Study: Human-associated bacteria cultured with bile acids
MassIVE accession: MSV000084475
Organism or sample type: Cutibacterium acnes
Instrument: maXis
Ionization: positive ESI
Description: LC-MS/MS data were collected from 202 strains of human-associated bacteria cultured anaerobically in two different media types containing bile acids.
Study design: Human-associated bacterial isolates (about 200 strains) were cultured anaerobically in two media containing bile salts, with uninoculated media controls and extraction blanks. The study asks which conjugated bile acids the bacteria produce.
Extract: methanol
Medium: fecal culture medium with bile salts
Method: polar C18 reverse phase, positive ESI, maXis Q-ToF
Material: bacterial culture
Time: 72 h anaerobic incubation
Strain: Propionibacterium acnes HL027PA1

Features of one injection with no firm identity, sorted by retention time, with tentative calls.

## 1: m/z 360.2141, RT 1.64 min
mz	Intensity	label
354.0345	84
312.8702	82
305.1725	106	C16H23N3O3+•
252.1041	82
209.0097	108
202.1262	116
196.9184	84
189.0932	147
185.1617	188
173.1261	84
171.0775	82
156.0989	92
150.0897	106
148.9379	108
143.1155	106
127.0120	112
124.0863	82	C6H10N3+
102.0542	219	C4H8NO2+
97.0789	96
86.0965	999	C5H12N+
86.0631	188
85.0837	96
What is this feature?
Tentatively Leu-Val-Glu, CC(C)CC(N)C(=O)NC(C(=O)NC(CCC(=O)O)C(=O)O)C(C)C or a related isomer (C16H29N3O6, [M+H]+). A better scan would help confirm this. (p = 0.51).
Chance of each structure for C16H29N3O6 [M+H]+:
  Leu-Val-Glu, CC(C)CC(N)C(=O)NC(C(=O)NC(CCC(=O)O)C(=O)O)C(C)C: 0.23
  Ile-Val-Glu, CCC(C)C(N)C(=O)NC(C(=O)NC(CCC(=O)O)C(=O)O)C(C)C: 0.10
  other: 0.67

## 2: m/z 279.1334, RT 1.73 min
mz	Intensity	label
267.1910	58
234.1156	61
233.1289	58	C13H17N2O2+ (loss of CH2O2)
224.1094	82
206.8321	71
202.0743	59
200.9246	66
190.9626	62
184.1070	61
162.9973	67
144.0962	64
136.0753	999	C8H10NO+ (loss of C6H9NO3)
125.0709	79	C6H9N2O+ (loss of C8H10O3)
119.0500	169
116.0699	255	C5H10NO2+ (loss of C9H9NO2)
112.0868	66
110.0709	107
91.0550	204
86.0954	87	C5H12N+ (loss of C9H7NO4)
86.0605	62	C4H8NO+ (loss of C10H11NO3)
84.0793	122
80.0498	63	C5H6N+ (loss of C9H13NO4)
What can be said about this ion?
Likely formula C14H18N2O4 ([M+H]+, ion C14H19N2O4+). Class: Carboxylic acids and derivatives. (p = 0.87)

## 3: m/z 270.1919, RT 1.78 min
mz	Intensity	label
270.1935	148	C12H24N5O2+ precursor
255.1173	29
253.1619	60
212.1458	73
211.1442	999	C11H19N2O2+ (loss of CH5N3)
196.1168	37
194.1098	33
184.1538	43
183.1478	427	C10H19N2O+ (loss of C2H5N3O)
166.1217	119	C10H16NO+ (loss of C2H8N4O)
155.0849	29
148.9694	33
141.0985	36
138.1276	141	C9H16N+ (loss of C3H8N4O2)
127.0858	39
113.1074	55	C6H13N2+ (loss of C6H11N3O2)
112.0845	43
110.0705	44	C5H8N3+ (loss of C7H16N2O2)
98.0592	211	C5H8NO+ (loss of C7H16N4O)
85.0389	58	C3H5N2O+ (loss of C9H19N3O)
84.0811	35
84.0477	36
Which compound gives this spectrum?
Tentatively cyclo(L-Leu-Arg), CC(C)CC1NC(=O)C(CCCNC(=N)N)NC1=O or a related isomer (C12H23N5O2, [M+H]+). Class: Carboxylic acids and derivatives. (p = 0.51).
Chance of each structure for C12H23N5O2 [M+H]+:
  cyclo(L-Leu-Arg), CC(C)CC1NC(=O)C(CCCNC(=N)N)NC1=O: 0.44
  CCC(C)C1NC(=O)C(CCCNC(=N)N)NC1=O (in silico): 0.07
  other: 0.49

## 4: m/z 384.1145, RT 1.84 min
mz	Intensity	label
282.0768	82
264.0213	82	C5H6N5O8+ (loss of C9H12)
252.0694	999
242.1551	85
234.0670	173
210.9233	143
206.0667	191	C8H8N5O2+ (loss of C6H10O6)
197.1024	91
188.0570	433
171.0732	87
170.1268	108
163.0832	78
162.0792	423
153.0530	80
143.0786	97
138.0921	115
136.0785	130
136.0626	180	C7H8N2O+•
129.1008	136	C6H13N2O+
129.0676	98
119.0486	97	C8H7O+
91.0544	78	C7H7+
Annotation?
[M+H]+ of C14H17N5O8; best candidate, uncertain: S-N6-succinyladenosine, O=C(O)CC(Nc1ncnc2c1ncn2C1OC(CO)C(O)C1O)C(=O)O. Class: Purine nucleosides. (p = 0.65).
Chance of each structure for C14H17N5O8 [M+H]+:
  S-N6-succinyladenosine, O=C(O)CC(Nc1ncnc2c1ncn2C1OC(CO)C(O)C1O)C(=O)O: 0.65
  other: 0.35

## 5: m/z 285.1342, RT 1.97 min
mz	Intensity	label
283.1900	90
228.9206	86
227.1114	95
224.1178	92	C14H14N3+ (loss of CH3NO2)
219.9935	97
215.8875	92
213.1239	88
212.1198	126
201.0265	105
199.0919	101
192.8864	93
143.0009	95
136.0742	82
123.0565	79
121.0843	97
120.0780	97
110.0712	999	C5H8N3+ (loss of C10H9NO2)
107.0497	92	C7H7O+ (loss of C8H10N4O)
85.9638	81
85.0636	84	C5H9O+
84.0829	172
83.0609	161	C4H7N2+
What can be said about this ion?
Likely formula C15H16N4O2 ([M+H]+, ion C15H17N4O2+). A better scan would help confirm this. (p = 0.71).
Chance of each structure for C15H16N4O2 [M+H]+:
  CYCLO(-HIS-PHE), O=C1NC(Cc2cnc[nH]2)C(=O)NC1Cc1ccccc1: 0.25
  other: 0.75

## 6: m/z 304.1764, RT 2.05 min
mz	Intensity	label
304.1752	295	C15H22N5O2+ precursor
287.1529	75
279.0631	42
267.0708	46
246.1319	91
245.1286	999	C14H17N2O2+ (loss of CH5N3)
218.1391	123	C11H16N5+ (loss of C4H6O2)
217.1319	382	C13H17N2O+ (loss of C2H5N3O)
215.1359	50
200.1065	157	C13H14NO+ (loss of C2H8N4O)
197.8923	63
189.1219	38
178.0589	41
175.0850	78	C10H11N2O+ (loss of C5H11N3O)
172.1111	139	C12H14N+ (loss of C3H8N4O2)
144.0817	38
132.0817	38
123.1150	76
120.0770	109	C3H10N3O2+ (loss of C12H12N2)
103.0537	38
98.0605	203	C5H8NO+
91.0546	43	C7H7+
Best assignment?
Likely N=C(N)NCCCC1NC(=O)C(Cc2ccccc2)NC1=O or a close isomer (C15H21N5O2, [M+H]+). Class: Carboxylic acids and derivatives. (p = 0.72).
Chance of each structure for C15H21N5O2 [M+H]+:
  N=C(N)NCCCC1NC(=O)C(Cc2ccccc2)NC1=O: 0.72
  other: 0.28

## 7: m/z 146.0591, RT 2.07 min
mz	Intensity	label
144.0813	248
143.0739	188
128.0510	63
128.0100	50
126.0459	59
124.9469	60
124.0181	81
122.0187	51
119.0632	44
118.0644	999	C8H8N+ (loss of CO)
117.0555	629
116.0601	169
115.0510	123
103.0546	73	C8H7+ (loss of HNCO)
102.9735	62
91.0541	955	C7H7+ (loss of C2HNO)
90.9068	76
90.0452	44
89.0365	56
84.9607	44
84.0451	66
Annotation?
Ion formula probably C9H8NO+. A better scan would help confirm this. (p = 0.78)

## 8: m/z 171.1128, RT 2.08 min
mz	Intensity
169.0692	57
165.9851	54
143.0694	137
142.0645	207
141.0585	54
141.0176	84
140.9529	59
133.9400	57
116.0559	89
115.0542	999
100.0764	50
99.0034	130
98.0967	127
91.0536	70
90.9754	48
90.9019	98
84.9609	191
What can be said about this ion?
Ion formula probably C8H15N2O2+. Much of the strong signal is not assigned to this ion.

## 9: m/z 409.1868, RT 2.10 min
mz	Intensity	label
391.2209	71
369.1601	64
320.8030	57
303.2052	75
282.9560	73
239.0402	50
233.0608	51
219.1617	61
206.0993	101
205.1000	178	C16H13+
201.1340	90	C8H17N4O2+
189.0737	97
188.0705	999	C11H10NO2+
173.0511	60
155.0804	101	C7H11N2O2+
155.0513	55
146.0928	64
146.0566	206
132.0780	71
129.1025	115	C6H13N2O+
119.0804	53	C4H11N2O2+
84.0794	73
What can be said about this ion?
Likely formula C22H24N4O4 ([M+H]+, ion C22H25N4O4+). (p = 0.82)

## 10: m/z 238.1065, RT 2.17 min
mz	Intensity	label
192.1028	180
190.0873	67
177.9114	123
175.9339	60
166.0504	73
165.0218	66
154.9172	66
135.1086	59
135.0859	70
132.0807	999	C9H10N+ (loss of C3H6O4)
130.0684	63
118.0641	141	C8H8N+ (loss of C4H8O4)
117.0568	138	C8H7N+•
115.0863	80
115.0552	92
106.0746	64
105.0697	382	C8H9+ (loss of C4H7NO4)
103.0549	258
95.0875	66
88.9589	62
86.0969	81	C5H12N+ (loss of C7H4O4)
84.0787	123
What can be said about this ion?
Likely formula C12H15NO4 ([M+H]+, ion C12H16NO4+). Class: Carboxylic acids and derivatives. A better scan would help confirm this. (p = 0.92).
Chance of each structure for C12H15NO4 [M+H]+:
  2-[(2-methoxyacetyl)amino]-3-phenylpropanoic acid, COCC(=O)NC(Cc1ccccc1)C(=O)O: 0.12
  N-lactoyl-phenylalanine, CC(O)C(=O)NC(Cc1ccccc1)C(=O)O: 0.05
  other: 0.83

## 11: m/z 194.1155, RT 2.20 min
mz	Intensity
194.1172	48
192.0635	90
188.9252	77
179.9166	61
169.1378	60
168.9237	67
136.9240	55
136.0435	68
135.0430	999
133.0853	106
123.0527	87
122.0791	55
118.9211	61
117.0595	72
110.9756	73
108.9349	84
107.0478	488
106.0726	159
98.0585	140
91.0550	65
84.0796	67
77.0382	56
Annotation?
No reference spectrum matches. No confident formula. By mass alone: 84.0796 C5H10N+, 77.0382 C6H5+.

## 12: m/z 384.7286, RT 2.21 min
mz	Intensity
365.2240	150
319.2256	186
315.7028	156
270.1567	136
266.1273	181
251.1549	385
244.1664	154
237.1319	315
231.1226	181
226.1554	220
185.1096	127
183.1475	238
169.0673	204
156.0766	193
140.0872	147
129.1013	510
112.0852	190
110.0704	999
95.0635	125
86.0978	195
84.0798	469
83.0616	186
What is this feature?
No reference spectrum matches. No confident formula. By mass alone: 110.0704 C5H8N3+, 84.0798 C5H10N+.

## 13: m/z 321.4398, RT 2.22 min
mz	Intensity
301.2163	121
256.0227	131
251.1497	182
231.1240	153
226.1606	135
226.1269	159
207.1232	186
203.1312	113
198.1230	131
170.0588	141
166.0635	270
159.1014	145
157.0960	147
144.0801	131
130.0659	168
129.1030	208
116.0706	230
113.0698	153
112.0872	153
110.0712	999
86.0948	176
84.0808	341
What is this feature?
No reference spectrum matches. No confident formula. By mass alone: 116.0706 C5H10NO2+, 113.0698 C5H9N2O+, 84.0808 C5H10N+.

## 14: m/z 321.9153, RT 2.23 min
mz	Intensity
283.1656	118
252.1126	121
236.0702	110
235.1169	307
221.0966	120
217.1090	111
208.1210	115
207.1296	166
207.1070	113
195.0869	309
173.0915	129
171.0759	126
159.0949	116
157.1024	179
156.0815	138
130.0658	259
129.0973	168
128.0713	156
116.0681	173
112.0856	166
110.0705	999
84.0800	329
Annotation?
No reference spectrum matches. No confident formula. By mass alone: 112.0856 C5H10N3+, 110.0705 C5H8N3+, 84.0800 C5H10N+.

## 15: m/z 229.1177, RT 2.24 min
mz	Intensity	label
185.0855	57
183.1117	258	C9H15N2O2+ (loss of CH2O2)
163.0885	49
161.0792	54
155.1165	53	C8H15N2O+ (loss of C2H2O3)
152.0547	53
137.0772	55
129.0727	49
128.9494	50
118.0861	270	C5H12NO2+ (loss of C5H5NO2)
116.0707	284	C5H10NO2+ (loss of C5H7NO2)
112.1110	53	C7H14N+ (loss of C3H3NO4)
110.0939	48
110.0585	90
93.0446	47	C5H5N2+ (loss of C5H12O4)
87.0983	90
87.0326	58
86.0955	458	C5H12N+ (loss of C5H5NO4)
86.0605	49	C4H8NO+ (loss of C6H9NO3)
84.0437	999	C4H6NO+ (loss of C6H11NO3)
83.0591	49	C4H7N2+ (loss of C6H10O4)
82.0537	54
What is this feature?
Likely formula C10H16N2O4 ([M+H]+, ion C10H17N2O4+). Class: Carboxylic acids and derivatives. (p = 0.72)

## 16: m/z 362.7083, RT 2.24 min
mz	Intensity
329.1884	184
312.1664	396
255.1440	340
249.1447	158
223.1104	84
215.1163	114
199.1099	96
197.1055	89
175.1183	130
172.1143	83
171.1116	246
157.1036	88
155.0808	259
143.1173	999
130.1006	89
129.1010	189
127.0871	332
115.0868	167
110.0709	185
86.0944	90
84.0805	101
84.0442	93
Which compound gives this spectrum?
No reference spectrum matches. No confident formula. By mass alone: 127.0871 C6H11N2O+, 115.0868 C5H11N2O+, 84.0805 C5H10N+, 84.0442 C4H6NO+.

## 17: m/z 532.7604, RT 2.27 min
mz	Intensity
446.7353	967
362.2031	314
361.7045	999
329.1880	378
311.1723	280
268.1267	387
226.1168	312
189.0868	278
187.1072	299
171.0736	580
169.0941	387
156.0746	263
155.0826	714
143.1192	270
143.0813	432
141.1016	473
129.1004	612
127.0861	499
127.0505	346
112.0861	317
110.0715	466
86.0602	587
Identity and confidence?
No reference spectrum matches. No confident formula. By mass alone: 112.0861 C5H10N3+, 86.0602 C4H8NO+.

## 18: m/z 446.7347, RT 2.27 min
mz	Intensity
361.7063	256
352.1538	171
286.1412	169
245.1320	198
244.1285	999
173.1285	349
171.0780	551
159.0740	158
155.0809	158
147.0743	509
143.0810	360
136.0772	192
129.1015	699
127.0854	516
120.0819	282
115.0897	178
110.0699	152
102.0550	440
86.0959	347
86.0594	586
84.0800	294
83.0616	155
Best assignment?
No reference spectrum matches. No confident formula. By mass alone: 143.0810 C6H11N2O2+, 102.0550 C4H8NO2+, 86.0959 C5H12N+, 86.0594 C4H8NO+, 84.0800 C5H10N+.

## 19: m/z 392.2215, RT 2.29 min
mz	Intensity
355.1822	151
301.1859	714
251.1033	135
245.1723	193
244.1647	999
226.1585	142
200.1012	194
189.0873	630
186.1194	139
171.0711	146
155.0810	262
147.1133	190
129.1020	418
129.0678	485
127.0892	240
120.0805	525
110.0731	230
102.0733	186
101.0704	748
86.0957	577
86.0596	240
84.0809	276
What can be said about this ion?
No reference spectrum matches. No confident formula. By mass alone: 129.1020 C6H13N2O+, 120.0805 C8H10N+, 101.0704 C4H9N2O+, 86.0957 C5H12N+, 86.0596 C4H8NO+, 84.0809 C5H10N+.

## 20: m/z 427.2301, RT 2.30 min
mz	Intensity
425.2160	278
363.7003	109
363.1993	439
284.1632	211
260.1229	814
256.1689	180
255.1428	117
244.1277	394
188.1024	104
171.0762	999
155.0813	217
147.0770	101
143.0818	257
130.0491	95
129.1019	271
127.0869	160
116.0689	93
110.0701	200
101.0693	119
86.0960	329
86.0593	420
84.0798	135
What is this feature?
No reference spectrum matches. No confident formula. By mass alone: 130.0491 C5H8NO3+, 129.1019 C6H13N2O+, 127.0869 C6H11N2O+, 110.0701 C5H8N3+, 86.0960 C5H12N+, 86.0593 C4H8NO+, 84.0798 C5H10N+.

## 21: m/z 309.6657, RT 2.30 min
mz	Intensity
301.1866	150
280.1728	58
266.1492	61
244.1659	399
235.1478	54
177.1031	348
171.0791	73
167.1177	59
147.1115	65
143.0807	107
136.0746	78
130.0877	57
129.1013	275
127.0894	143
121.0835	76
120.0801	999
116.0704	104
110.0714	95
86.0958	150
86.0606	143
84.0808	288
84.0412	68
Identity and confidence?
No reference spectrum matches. No confident formula. By mass alone: 86.0958 C5H12N+, 86.0606 C4H8NO+, 84.0808 C5H10N+.

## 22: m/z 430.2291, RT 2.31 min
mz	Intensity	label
312.1691	81
261.1270	111
260.1240	999	C10H18N3O5+ (loss of C8H14N2O2)
255.1462	155	C13H21NO4+•
244.1275	89	C10H18N3O4+ (loss of C8H14N2O3)
226.1194	88
189.0890	91
171.0755	520	C7H11N2O3+
155.0806	101	C7H11N2O2+
147.0759	150	C5H11N2O3+
143.1175	364	C7H15N2O+
143.0819	438	C6H11N2O2+
129.1013	229	C6H13N2O+
127.0862	231	C6H11N2O+
125.0699	85	C6H9N2O+
120.0821	107
112.0844	76
110.0707	282	C5H8N3+
102.0550	77	C4H8NO2+
86.0956	228	C5H12N+
86.0596	746	C4H8NO+
84.0810	269	C5H10N+
What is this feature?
Ion formula probably C18H32N5O7+. (p = 0.58)
